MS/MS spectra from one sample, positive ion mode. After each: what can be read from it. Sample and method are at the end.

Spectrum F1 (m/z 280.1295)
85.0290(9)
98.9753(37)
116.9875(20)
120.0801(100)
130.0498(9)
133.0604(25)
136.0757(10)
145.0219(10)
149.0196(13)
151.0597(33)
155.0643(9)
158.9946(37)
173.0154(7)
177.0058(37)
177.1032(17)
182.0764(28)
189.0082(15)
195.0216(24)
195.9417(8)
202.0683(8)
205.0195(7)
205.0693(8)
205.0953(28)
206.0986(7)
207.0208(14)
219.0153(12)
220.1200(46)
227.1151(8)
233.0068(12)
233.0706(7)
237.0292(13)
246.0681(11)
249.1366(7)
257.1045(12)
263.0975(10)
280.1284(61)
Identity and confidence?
Fragments with one fitting formula: 136.0757 C8H10NO+, 130.0498 C5H8NO3+, 120.0801 C8H10N+, 85.0290 C4H5O2+. tR 129 s.

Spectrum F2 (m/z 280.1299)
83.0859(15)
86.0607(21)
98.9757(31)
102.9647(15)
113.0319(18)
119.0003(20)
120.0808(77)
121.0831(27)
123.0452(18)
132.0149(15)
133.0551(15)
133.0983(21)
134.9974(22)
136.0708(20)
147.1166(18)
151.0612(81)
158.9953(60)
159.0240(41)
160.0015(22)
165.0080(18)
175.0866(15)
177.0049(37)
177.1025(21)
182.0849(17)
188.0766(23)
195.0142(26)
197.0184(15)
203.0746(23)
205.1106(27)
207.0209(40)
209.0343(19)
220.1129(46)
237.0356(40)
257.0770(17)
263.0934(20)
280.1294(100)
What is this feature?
Fragments with one fitting formula: 147.1166 C11H15+, 120.0808 C8H10N+, 86.0607 C4H8NO+, 83.0859 C6H11+. tR 130 s.

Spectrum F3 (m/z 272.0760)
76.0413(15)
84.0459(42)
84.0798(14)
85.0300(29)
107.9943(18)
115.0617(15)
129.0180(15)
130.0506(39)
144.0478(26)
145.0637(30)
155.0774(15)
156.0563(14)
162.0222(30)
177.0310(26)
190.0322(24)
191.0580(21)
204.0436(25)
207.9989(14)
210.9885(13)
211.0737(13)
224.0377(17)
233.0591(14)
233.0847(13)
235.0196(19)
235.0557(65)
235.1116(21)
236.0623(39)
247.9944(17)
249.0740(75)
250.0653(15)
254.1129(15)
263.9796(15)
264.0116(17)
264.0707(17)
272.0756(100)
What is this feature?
The ion is C10H11N5NaO3+. Another ion of the same compound would help confirm this. Much of the strong signal is not assigned to this ion. tR 127 s.

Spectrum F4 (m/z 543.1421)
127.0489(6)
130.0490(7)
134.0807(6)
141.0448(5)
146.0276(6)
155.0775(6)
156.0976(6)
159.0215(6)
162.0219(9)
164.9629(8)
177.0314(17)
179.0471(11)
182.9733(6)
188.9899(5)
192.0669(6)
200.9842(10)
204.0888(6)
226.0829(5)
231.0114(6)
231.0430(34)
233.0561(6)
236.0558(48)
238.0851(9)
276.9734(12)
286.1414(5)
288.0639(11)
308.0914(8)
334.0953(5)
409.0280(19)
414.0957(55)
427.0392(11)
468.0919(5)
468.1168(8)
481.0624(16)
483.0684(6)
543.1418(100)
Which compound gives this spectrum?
Fragments with one fitting formula: 141.0448 C9H5N2+, 134.0807 C5H12NO3+. tR 131 s.

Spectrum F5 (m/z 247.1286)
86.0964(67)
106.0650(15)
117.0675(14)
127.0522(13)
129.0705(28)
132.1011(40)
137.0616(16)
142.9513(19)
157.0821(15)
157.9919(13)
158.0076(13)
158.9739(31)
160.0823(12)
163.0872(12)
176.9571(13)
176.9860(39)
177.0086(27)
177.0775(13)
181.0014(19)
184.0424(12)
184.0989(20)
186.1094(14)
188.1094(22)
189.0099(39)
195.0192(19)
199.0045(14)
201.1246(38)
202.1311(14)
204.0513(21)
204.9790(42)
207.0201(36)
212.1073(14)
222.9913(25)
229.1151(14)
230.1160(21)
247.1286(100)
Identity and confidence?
Fragments with one fitting formula: 129.0705 C10H9+, 86.0964 C5H12N+. tR 130 s.

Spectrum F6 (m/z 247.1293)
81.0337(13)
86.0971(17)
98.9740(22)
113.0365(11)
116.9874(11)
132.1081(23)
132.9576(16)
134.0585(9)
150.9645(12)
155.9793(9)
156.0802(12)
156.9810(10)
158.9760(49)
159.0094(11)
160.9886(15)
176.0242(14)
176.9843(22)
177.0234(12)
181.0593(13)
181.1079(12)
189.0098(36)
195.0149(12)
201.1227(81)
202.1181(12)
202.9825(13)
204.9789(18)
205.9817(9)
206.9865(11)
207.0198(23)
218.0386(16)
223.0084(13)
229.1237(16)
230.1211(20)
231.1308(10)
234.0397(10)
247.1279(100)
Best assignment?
Neutral losses: CH2O2 to 201.1227. Fragments with one fitting formula: 86.0971 C5H12N+, 81.0337 C5H5O+. tR 131 s.

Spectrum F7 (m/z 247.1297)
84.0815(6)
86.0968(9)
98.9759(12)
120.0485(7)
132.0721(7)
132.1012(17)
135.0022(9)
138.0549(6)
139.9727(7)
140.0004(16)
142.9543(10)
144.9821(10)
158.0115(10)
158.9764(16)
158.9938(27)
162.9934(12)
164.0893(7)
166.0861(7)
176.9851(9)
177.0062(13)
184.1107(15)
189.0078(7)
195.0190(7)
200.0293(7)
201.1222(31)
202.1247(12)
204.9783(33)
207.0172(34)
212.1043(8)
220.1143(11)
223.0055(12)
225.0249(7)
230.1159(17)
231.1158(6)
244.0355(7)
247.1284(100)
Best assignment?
Fragments with one fitting formula: 86.0968 C5H12N+, 84.0815 C5H10N+. tR 132 s.

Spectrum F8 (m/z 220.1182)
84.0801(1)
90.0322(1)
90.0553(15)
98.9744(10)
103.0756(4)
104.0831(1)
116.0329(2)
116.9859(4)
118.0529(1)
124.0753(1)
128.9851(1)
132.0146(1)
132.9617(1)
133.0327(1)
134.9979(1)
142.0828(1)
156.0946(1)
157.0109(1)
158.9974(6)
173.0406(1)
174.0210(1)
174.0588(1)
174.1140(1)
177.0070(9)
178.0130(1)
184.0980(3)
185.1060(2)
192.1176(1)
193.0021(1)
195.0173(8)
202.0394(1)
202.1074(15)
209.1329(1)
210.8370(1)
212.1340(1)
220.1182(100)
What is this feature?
[M+H]+ of C9H17NO5: pantothenic acid, CC(C)(CO)C(O)C(=O)NCCC(=O)O, or an isomer much like it. tR 127 s.

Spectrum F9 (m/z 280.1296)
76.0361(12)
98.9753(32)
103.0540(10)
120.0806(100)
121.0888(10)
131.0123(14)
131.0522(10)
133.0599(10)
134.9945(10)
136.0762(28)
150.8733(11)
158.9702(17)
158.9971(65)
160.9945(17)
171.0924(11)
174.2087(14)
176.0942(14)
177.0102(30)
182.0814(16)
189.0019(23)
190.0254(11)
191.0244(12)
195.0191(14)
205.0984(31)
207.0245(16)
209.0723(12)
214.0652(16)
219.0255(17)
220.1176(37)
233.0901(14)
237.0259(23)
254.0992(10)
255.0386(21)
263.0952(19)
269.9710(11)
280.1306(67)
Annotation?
Neutral losses: C2H5NO2 to 205.0984. Fragments with one fitting formula: 171.0924 C11H11N2+, 136.0762 C8H10NO+, 120.0806 C8H10N+, 103.0540 C8H7+. tR 128 s.

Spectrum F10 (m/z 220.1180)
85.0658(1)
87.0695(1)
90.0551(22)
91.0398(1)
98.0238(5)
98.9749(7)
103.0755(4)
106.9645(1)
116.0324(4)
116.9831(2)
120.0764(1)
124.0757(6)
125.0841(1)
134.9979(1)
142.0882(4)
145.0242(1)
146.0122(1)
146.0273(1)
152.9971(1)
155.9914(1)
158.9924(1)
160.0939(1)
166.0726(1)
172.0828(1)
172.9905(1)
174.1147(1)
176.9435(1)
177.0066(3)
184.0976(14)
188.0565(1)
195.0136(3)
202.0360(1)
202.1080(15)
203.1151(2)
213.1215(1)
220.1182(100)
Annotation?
Likely pantothenic acid, CC(C)(CO)C(O)C(=O)NCCC(=O)O (C9H17NO5, [M+H]+). (p = 0.90). tR 129 s.
Candidates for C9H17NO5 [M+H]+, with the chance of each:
  pantothenic acid, CC(C)(CO)C(O)C(=O)NCCC(=O)O, p=0.90
  other, p=0.10
Peak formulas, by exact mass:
  m/z 85.0658 C5H9O+
  m/z 90.0551 C3H8NO2+
  m/z 98.0238 C4H4NO2+
  m/z 103.0755 C5H11O2+ (piece *C(O)C(C)(C)CO)
  m/z 124.0757 C7H10NO+ (loss of C2H8O4)
  m/z 184.0976 C9H14NO3+ (loss of 2 H2O)
  m/z 202.1080 C9H16NO4+ (loss of H2O)
  m/z 220.1182 C9H18NO5+ precursor

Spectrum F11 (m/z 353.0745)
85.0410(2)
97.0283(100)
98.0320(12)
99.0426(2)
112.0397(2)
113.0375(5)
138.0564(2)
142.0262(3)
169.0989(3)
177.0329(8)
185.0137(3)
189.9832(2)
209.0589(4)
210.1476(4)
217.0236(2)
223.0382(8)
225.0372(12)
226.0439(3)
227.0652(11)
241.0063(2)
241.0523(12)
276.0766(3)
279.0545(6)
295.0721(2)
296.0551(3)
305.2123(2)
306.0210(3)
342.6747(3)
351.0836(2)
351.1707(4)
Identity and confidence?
Tentatively nicotinate mononucleotide, O=C([O-])c1ccc[n+](C2OC(COP(=O)(O)O)C(O)C2O)c1 (C11H14NO9P, [M+NH4]+). A better scan would help confirm this. (p = 0.53). tR 128 s.
Candidates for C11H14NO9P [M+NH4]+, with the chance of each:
  nicotinate mononucleotide, O=C([O-])c1ccc[n+](C2OC(COP(=O)(O)O)C(O)C2O)c1, p=0.53
  other, p=0.47
Peak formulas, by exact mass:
  m/z 97.0283 C5H5O2+

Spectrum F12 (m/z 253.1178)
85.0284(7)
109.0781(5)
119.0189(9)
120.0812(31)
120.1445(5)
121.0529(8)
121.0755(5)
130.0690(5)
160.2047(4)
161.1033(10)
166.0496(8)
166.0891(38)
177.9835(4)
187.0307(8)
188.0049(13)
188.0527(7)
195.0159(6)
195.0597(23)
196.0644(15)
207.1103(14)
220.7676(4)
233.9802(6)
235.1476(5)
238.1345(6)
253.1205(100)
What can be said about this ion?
Neutral losses: C5H8O4 to 121.0755. Fragments with one fitting formula: 121.0755 C7H9N2+, 120.0812 C8H10N+, 85.0284 C4H5O2+. tR 132 s.

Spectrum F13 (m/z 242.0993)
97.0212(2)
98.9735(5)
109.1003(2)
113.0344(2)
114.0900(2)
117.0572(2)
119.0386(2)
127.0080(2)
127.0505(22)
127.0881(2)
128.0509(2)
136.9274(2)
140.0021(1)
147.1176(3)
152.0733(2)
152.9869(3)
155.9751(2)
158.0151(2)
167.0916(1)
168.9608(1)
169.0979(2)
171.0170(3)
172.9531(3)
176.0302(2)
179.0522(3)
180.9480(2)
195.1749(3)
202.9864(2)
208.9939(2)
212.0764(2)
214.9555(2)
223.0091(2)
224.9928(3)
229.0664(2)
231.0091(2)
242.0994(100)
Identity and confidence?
The ion is C9H17NNaO5+. Another ion of the same compound would help confirm this. tR 131 s.

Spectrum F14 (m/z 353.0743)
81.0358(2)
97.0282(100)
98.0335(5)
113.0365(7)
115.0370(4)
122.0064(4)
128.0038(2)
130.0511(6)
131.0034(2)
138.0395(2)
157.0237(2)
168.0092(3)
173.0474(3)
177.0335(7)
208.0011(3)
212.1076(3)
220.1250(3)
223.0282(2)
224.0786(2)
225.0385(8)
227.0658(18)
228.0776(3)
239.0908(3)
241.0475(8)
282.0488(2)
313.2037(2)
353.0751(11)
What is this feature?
Tentatively nicotinate mononucleotide, O=C([O-])c1ccc[n+](C2OC(COP(=O)(O)O)C(O)C2O)c1 (C11H14NO9P, [M+NH4]+). A better scan would help confirm this. (p = 0.53). tR 130 s.
Candidates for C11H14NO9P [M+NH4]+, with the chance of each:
  nicotinate mononucleotide, O=C([O-])c1ccc[n+](C2OC(COP(=O)(O)O)C(O)C2O)c1, p=0.53
  other, p=0.47
Peak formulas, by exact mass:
  m/z 97.0282 C5H5O2+
  m/z 113.0365 C2H10O3P+
  m/z 227.0658 C9H11N2O5+
  m/z 241.0475 C7H14O7P+
  m/z 353.0751 C11H18N2O9P+ precursor

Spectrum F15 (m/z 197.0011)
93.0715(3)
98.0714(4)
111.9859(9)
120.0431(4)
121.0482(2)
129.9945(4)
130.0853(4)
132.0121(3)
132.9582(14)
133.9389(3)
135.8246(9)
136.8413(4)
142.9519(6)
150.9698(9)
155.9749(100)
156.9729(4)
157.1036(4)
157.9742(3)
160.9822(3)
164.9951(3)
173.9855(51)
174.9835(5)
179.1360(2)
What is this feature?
Likely inorganic or metal-containing ion. (p = 0.80). tR 125 s.

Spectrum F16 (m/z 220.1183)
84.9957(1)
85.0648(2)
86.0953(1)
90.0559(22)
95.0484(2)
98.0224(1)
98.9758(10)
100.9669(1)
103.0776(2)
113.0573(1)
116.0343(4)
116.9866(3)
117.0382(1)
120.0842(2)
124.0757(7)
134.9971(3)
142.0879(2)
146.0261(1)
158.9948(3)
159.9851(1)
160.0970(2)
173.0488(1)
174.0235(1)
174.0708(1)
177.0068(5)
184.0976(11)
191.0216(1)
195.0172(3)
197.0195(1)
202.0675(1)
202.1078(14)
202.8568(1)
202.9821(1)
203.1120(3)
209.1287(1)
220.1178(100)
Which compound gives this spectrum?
Likely pantothenic acid, CC(C)(CO)C(O)C(=O)NCCC(=O)O (C9H17NO5, [M+H]+). Class: Organooxygen compounds. A better scan would help confirm this. (p = 0.88). tR 128 s.
Candidates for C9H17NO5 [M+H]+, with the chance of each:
  pantothenic acid, CC(C)(CO)C(O)C(=O)NCCC(=O)O, p=0.88
  other, p=0.12
Peak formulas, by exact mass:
  m/z 85.0648 C5H9O+
  m/z 90.0559 C3H8NO2+
  m/z 95.0484 C6H7O+
  m/z 116.0343 C4H6NO3+ (piece *C(=O)NCCC(=O)O)
  m/z 124.0757 C7H10NO+ (loss of C2H8O4)
  m/z 160.0970 C7H14NO3+ (piece *CNC(=O)C(O)C(C)(C)CO)
  m/z 184.0976 C9H14NO3+ (loss of 2 H2O)
  m/z 202.1078 C9H16NO4+ (loss of H2O)
  m/z 220.1178 C9H18NO5+ precursor

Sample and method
MS platform: maXis
Preparation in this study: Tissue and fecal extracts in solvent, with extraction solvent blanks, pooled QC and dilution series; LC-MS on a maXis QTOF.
This injection: run type: pooled QC
Project: CalTech murine model autism study
